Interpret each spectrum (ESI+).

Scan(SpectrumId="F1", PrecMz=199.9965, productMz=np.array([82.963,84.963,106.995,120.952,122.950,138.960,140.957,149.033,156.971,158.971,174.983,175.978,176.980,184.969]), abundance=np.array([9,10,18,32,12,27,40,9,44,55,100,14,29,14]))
Likely inorganic or metal-containing ion. A better scan would help confirm this. RT = 1.6 min

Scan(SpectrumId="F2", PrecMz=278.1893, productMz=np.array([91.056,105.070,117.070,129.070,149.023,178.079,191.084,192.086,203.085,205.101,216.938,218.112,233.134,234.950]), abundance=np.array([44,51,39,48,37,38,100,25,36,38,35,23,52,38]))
Composition C20H24N+; not identified further. Much of the strong signal is not assigned to this ion. RT = 1.6 min

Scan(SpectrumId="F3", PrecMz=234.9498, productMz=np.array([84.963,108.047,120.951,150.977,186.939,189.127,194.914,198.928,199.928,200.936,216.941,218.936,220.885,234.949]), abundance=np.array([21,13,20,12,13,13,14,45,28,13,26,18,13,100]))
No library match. No confident formula. Losses from the precursor: 2 H2O to 198.928. RT = 1.7 min

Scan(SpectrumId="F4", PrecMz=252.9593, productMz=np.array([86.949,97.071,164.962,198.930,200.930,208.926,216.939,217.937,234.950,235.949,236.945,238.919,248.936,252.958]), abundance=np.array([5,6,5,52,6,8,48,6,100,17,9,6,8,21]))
Likely inorganic or metal-containing ion. RT = 2.0 min

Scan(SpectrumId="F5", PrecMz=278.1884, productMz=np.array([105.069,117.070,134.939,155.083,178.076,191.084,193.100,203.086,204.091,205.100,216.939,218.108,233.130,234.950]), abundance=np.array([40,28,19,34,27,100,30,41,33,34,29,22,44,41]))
Composition C20H24N+; not identified further. A better scan would help confirm this. Much of the strong signal is not assigned to this ion. RT = 2.2 min

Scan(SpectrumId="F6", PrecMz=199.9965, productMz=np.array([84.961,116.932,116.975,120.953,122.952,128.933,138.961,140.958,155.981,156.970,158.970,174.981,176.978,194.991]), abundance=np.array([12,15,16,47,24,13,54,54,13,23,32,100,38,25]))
Likely inorganic or metal-containing ion. A better scan would help confirm this. RT = 2.2 min

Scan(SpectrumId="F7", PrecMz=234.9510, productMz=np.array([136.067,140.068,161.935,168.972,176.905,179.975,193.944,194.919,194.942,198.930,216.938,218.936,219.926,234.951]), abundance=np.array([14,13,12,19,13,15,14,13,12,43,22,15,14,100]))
Tentative composition C4H4N4O2PS2+. RT = 2.3 min

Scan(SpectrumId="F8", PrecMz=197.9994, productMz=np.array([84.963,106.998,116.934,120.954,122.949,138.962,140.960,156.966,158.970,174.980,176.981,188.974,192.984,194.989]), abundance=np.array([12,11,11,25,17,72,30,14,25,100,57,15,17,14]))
Likely inorganic or metal-containing ion. A better scan would help confirm this. RT = 2.4 min

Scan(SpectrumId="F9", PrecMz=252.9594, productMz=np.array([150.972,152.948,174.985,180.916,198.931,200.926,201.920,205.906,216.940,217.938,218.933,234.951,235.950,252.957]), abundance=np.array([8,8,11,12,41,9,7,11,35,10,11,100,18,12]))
Likely inorganic or metal-containing ion. A better scan would help confirm this. RT = 2.5 min

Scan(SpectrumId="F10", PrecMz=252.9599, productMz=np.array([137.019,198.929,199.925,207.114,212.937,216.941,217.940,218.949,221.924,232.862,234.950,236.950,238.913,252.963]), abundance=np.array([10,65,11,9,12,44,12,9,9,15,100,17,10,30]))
Likely inorganic or metal-containing ion. A better scan would help confirm this. RT = 2.9 min

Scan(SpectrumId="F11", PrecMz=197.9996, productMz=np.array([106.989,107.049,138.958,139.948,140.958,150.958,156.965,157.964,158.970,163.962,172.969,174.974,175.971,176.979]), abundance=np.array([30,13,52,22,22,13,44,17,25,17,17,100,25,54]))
Likely inorganic or metal-containing ion. A better scan would help confirm this. RT = 3.0 min

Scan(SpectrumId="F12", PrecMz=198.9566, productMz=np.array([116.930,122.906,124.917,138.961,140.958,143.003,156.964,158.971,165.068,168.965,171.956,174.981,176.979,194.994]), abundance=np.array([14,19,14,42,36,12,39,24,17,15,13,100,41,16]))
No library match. No confident formula. RT = 3.0 min

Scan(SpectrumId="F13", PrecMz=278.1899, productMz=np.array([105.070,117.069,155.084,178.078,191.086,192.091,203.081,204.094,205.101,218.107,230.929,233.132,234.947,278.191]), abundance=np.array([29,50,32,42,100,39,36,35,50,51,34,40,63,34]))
Composition C20H24N+; not identified further. Much of the strong signal is not assigned to this ion. RT = 3.2 min

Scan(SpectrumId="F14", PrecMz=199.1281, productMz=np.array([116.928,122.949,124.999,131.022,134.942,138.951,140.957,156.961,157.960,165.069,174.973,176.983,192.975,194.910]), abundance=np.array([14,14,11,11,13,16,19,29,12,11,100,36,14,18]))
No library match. No confident formula. RT = 4.3 min

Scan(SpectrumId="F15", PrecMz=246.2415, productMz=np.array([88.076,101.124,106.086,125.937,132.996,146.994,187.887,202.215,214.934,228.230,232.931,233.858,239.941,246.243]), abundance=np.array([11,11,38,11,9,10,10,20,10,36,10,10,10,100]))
Tentative composition C14H32NO2+. RT = 4.6 min

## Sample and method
Mass spectrometer: maXis
Run type: blank
Method: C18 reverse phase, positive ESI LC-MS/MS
Keywords: Metabolomics
Accession: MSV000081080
